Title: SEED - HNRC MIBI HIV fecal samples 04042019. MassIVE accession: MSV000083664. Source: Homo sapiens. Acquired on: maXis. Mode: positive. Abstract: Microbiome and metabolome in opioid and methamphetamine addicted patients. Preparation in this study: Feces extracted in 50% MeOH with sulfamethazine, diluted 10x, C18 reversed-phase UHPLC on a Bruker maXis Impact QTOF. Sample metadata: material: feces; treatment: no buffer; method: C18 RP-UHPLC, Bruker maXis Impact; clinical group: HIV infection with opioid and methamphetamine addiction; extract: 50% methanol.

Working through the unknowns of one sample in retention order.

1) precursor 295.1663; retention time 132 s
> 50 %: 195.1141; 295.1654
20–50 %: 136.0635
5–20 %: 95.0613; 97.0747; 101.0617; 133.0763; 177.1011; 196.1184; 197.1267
Best ion formula, uncertain: C15H23N2O4+.
Peak assignments: m/z 295.1654 precursor; m/z 195.1141 C10H15N2O2+; m/z 136.0635 C7H8N2O+•; m/z 133.0763 C8H9N2+; m/z 95.0613 C5H7N2+

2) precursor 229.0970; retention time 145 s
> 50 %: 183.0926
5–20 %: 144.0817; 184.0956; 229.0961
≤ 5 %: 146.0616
Best ion formula, uncertain: C13H13N2O2+.
Possible structures for C13H12N2O2 [M+H]+ (probability): CC1=NC(C(=O)O)Cc2c1[nH]c1ccccc21: 0.32; other: 0.68
Peak assignments: m/z 229.0961 precursor; m/z 183.0926 C12H11N2+ (CH2O2 lost); m/z 146.0616 C9H8NO+ (C4H5NO lost); m/z 144.0817 C10H10N+ (C3H3NO2 lost)

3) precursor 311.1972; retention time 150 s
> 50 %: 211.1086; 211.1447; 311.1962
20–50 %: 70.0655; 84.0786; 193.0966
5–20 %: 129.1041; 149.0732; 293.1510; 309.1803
Small ions: 70.0655 C4H8N+. Possible markers: 70.0655 (proline immonium).

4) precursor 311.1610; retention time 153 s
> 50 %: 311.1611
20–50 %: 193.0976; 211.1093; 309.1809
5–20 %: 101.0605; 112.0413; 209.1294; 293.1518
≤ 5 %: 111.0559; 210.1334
Best ion formula, uncertain: C15H23N2O5+.
Peak assignments: m/z 311.1611 precursor; m/z 293.1518 C15H21N2O4+ (H2O lost); m/z 211.1093 C10H15N2O3+; m/z 209.1294 C11H17N2O2+; m/z 193.0976 C10H13N2O2+; m/z 111.0559 C5H7N2O+; m/z 101.0605 C5H9O2+

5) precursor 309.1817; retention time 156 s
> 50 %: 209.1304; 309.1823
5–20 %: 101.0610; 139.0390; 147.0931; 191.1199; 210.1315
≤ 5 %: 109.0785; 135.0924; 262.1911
Best ion formula, uncertain: C16H25N2O4+.
Peak assignments: m/z 309.1823 precursor; m/z 209.1304 C11H17N2O2+; m/z 191.1199 C11H15N2O+; m/z 147.0931 C9H11N2+; m/z 139.0390 C7H7O3+; m/z 135.0924 C8H11N2+; m/z 101.0610 C5H9O2+

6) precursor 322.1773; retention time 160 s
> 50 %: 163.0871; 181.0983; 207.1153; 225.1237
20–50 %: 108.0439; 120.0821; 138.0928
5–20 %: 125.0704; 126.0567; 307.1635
Best ion formula, uncertain: C16H24N3O4+.
Peak assignments: m/z 225.1237 C11H17N2O3+ (C5H7NO lost); m/z 181.0983 C9H13N2O2+; m/z 163.0871 C9H11N2O+; m/z 138.0928 C8H12NO+; m/z 120.0821 C8H10N+

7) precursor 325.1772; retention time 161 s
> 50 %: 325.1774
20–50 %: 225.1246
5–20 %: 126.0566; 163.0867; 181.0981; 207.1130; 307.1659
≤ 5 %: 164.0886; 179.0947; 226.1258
Ion C16H25N2O5+, likely [M+H]+ of C16H24N2O5; structure open. A better scan would help confirm this.
Peak assignments: m/z 325.1774 precursor; m/z 307.1659 C16H23N2O4+ (H2O lost); m/z 225.1246 C11H17N2O3+; m/z 207.1130 C11H15N2O2+; m/z 181.0981 C9H13N2O2+; m/z 179.0947 C10H13NO2+•; m/z 163.0867 C9H11N2O+; m/z 126.0566 C6H8NO2+

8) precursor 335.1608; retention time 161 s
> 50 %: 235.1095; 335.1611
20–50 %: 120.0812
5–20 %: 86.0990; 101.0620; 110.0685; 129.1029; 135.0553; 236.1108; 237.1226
Ion C17H23N2O5+, likely [M+H]+ of C17H22N2O5; structure open. A better scan would help confirm this.
Peak assignments: m/z 335.1611 precursor; m/z 235.1095 C12H15N2O3+; m/z 135.0553 C7H7N2O+; m/z 129.1029 C6H13N2O+; m/z 120.0812 C8H10N+

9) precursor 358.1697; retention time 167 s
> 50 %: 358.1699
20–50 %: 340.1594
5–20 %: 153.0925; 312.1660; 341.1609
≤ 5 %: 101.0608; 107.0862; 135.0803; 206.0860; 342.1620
Best ion formula, uncertain: C17H28NO5S+.
Peak assignments: m/z 358.1699 precursor; m/z 340.1594 C17H26NO4S+ (H2O lost); m/z 312.1660 C16H26NO3S+ (CH2O2 lost); m/z 206.0860 C8H16NO3S+; m/z 153.0925 C9H13O2+; m/z 135.0803 C9H11O+; m/z 107.0862 C8H11+; m/z 101.0608 C5H9O2+

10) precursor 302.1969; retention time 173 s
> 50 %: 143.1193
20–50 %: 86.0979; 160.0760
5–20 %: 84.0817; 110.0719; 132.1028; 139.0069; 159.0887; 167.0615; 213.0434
Best ion formula, uncertain: C15H28NO5+. This spectrum alone may not be enough to confirm it. Much of the strong signal is not assigned to this ion.

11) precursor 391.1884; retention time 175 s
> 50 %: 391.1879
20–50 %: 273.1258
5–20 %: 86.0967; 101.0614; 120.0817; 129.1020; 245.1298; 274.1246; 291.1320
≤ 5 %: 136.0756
Precursor loses C6H10O4 to 245.1298. Small ions: 120.0817 C8H10N+, 86.0967 C5H12N+. Possible markers: 86.0967 (leucine or isoleucine immonium).

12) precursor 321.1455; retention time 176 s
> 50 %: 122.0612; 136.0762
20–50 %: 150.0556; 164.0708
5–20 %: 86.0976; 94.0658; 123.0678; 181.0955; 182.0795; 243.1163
Best ion formula, uncertain: C16H21N2O5+. This spectrum alone may not be enough to confirm it.
Peak assignments: m/z 164.0708 C9H10NO2+; m/z 150.0556 C8H8NO2+; m/z 136.0762 C8H10NO+; m/z 122.0612 C7H8NO+; m/z 94.0658 C6H8N+; m/z 86.0976 C5H12N+

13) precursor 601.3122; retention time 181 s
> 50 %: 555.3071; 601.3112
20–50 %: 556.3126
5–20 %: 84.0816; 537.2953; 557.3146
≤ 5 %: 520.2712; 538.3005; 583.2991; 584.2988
Precursor loses CH2O2 to 555.3071, CH2O2 + H2O to 537.2953. Small ions: 84.0816 C5H10N+. Possible markers: 84.0816 (lysine or pipecolate immonium). Tentative formulas, best first: C30H46N2NaO9+, score 0.21.

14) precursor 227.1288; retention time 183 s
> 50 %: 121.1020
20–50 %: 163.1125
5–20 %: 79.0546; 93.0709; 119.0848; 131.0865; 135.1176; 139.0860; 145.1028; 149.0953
Ion C12H19O4+, likely [M+H]+ of C12H18O4; structure open. A better scan would help confirm this.
Possible structures for C12H18O4 [M+H]+ (probability): 12-hydroxyjasmonic acid, O=C(O)CC1CCC(=O)C1CC=CCCO: 0.15; 5-[4-(5-oxooxolan-2-yl)butyl]oxolan-2-one, O=C1CCC(CCCCC2CCC(=O)O2)O1: 0.09; 3-(2-oxo-1-oxaspiro[4.5]decan-4-yl)propanoic acid, O=C(O)CCC1CC(=O)OC12CCCCC2: 0.03; other: 0.73
Peak assignments: m/z 163.1125 C11H15O+ (CH2O2 + H2O lost); m/z 145.1028 C11H13+ (CH6O4 lost); m/z 135.1176 C10H15+ (C2H4O4 lost); m/z 131.0865 C10H11+ (C2H8O4 lost); m/z 121.1020 C9H13+; m/z 93.0709 C7H9+; m/z 79.0546 C6H7+

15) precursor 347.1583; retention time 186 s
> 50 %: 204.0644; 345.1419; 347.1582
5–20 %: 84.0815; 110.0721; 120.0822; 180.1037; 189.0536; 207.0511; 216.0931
Small ions: 120.0822 C8H10N+, 84.0815 C5H10N+. Possible markers: 84.0815 (lysine or pipecolate immonium).

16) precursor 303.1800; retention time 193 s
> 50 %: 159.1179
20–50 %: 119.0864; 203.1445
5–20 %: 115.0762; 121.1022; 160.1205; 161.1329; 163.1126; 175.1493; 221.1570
Ion C15H27O6+, likely [M+H]+ of C15H26O6; structure open.
Peak assignments: m/z 203.1445 C14H19O+; m/z 175.1493 C13H19+; m/z 163.1126 C11H15O+; m/z 161.1329 C12H17+; m/z 159.1179 C12H15+; m/z 121.1022 C9H13+; m/z 119.0864 C9H11+; m/z 115.0762 C6H11O2+

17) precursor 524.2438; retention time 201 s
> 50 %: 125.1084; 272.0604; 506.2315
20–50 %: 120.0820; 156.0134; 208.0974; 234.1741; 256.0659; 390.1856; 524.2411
Best ion formula, uncertain: C25H38N3O7S+. Class: Benzene and substituted derivatives.
Peak assignments: m/z 524.2411 precursor; m/z 506.2315 C25H36N3O6S+ (H2O lost); m/z 272.0604 C11H14NO5S+; m/z 256.0659 C11H14NO4S+; m/z 234.1741 C14H22N2O+•; m/z 208.0974 C11H14NO3+; m/z 125.1084 C7H13N2+; m/z 120.0820 C8H10N+

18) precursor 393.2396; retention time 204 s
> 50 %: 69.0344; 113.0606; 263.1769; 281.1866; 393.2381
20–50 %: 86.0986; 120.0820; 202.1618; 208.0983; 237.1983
[M+H]+ of C21H32N2O5; best candidate, uncertain: CC(C)CNCC(O)C(Cc1ccccc1)NC(=O)OC1COC2OCCC12. Class: Benzene and substituted derivatives.
Possible structures for C21H32N2O5 [M+H]+ (probability): CC(C)CNCC(O)C(Cc1ccccc1)NC(=O)OC1COC2OCCC12: 0.55; other: 0.45
Peak assignments: m/z 393.2381 precursor; m/z 281.1866 C15H25N2O3+; m/z 263.1769 C15H23N2O2+; m/z 237.1983 C14H25N2O+; m/z 208.0983 C11H14NO3+; m/z 120.0820 C8H10N+; m/z 113.0606 C6H9O2+; m/z 69.0344 C4H5O+

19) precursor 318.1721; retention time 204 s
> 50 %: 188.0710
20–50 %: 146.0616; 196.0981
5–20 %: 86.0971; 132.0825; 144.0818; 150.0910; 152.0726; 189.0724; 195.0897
Best ion formula, uncertain: C18H24NO4+. A better scan would help confirm this.
Peak assignments: m/z 196.0981 C10H14NO3+; m/z 188.0710 C11H10NO2+; m/z 146.0616 C9H8NO+; m/z 144.0818 C10H10N+; m/z 132.0825 C9H10N+; m/z 86.0971 C5H12N+

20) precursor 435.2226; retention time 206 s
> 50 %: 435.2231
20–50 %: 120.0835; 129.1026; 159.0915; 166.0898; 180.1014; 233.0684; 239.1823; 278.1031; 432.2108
No annotation.

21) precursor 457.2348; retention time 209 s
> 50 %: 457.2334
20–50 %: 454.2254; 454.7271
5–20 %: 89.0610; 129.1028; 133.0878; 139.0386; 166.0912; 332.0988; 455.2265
Small ions: 89.0610 C4H9O2+. Possible markers: 89.0610 (polyethylene glycol unit).

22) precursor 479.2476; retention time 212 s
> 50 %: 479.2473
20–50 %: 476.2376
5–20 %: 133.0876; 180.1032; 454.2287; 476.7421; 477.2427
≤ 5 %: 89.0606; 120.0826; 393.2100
Small ions: 133.0876 C6H13O3+, 89.0606 C4H9O2+. Possible markers: 133.0876 (polyethylene glycol unit), 89.0606 (polyethylene glycol unit).

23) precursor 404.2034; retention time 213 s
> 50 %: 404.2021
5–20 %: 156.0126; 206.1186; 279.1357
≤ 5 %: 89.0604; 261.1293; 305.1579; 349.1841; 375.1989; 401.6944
Small ions: 89.0604 C4H9O2+. Possible markers: 89.0604 (polyethylene glycol unit).

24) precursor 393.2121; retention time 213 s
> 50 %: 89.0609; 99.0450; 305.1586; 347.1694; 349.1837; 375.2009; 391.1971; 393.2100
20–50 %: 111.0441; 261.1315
Precursor loses H2O to 375.2009, C2H6O to 347.1694. Small ions: 99.0450 C5H7O2+, 89.0609 C4H9O2+. Possible markers: 89.0609 (polyethylene glycol unit).

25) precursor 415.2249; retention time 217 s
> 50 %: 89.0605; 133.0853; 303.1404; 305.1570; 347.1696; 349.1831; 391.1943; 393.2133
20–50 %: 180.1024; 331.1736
Composition C23H31N2O5+; not identified further. A better scan would help confirm this.

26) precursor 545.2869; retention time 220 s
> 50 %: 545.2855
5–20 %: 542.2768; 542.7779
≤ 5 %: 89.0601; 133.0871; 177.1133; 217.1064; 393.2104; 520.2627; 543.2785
Small ions: 133.0871 C6H13O3+, 89.0601 C4H9O2+. Possible markers: 133.0871 (polyethylene glycol unit), 89.0601 (polyethylene glycol unit).

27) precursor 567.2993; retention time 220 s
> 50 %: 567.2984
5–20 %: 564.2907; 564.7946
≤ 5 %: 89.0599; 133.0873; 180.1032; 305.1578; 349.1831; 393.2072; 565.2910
Small ions: 133.0873 C6H13O3+, 89.0599 C4H9O2+. Possible markers: 133.0873 (polyethylene glycol unit), 89.0599 (polyethylene glycol unit).

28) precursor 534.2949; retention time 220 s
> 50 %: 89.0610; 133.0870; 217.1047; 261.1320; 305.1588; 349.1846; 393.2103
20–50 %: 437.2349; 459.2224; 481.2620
Small ions: 133.0870 C6H13O3+, 89.0610 C4H9O2+. Possible markers: 133.0870 (polyethylene glycol unit), 89.0610 (polyethylene glycol unit).

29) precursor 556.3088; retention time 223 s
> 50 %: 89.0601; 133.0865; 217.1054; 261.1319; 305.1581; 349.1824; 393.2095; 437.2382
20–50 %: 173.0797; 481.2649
Small ions: 89.0601 C4H9O2+. Possible markers: 89.0601 (polyethylene glycol unit).

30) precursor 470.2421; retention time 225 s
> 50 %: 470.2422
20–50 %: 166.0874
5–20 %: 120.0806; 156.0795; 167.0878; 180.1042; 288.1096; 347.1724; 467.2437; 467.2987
Small ions: 120.0806 C8H10N+. Possible markers: 120.0806 (phenylalanine immonium).

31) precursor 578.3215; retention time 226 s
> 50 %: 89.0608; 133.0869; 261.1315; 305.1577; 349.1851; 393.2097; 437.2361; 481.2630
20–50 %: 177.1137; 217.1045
Small ions: 133.0869 C6H13O3+, 89.0608 C4H9O2+. Possible markers: 133.0869 (polyethylene glycol unit), 89.0608 (polyethylene glycol unit).

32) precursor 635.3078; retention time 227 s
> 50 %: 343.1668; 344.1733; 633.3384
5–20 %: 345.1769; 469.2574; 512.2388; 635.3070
Best ion formula, uncertain: C34H43N4O8+. A better scan would help confirm this.
Peak assignments: m/z 635.3070 precursor; m/z 512.2388 C27H34N3O7+; m/z 469.2574 C23H37N2O8+; m/z 344.1733 C16H26NO7+; m/z 343.1668 C19H23N2O4+

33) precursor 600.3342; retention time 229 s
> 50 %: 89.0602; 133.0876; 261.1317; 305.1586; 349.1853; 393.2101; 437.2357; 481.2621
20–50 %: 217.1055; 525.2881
Small ions: 133.0876 C6H13O3+, 89.0602 C4H9O2+. Possible markers: 133.0876 (polyethylene glycol unit), 89.0602 (polyethylene glycol unit).

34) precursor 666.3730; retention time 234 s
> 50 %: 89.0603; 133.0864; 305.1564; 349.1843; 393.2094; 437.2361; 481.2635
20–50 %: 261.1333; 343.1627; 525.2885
Small ions: 89.0603 C4H9O2+. Possible markers: 89.0603 (polyethylene glycol unit).
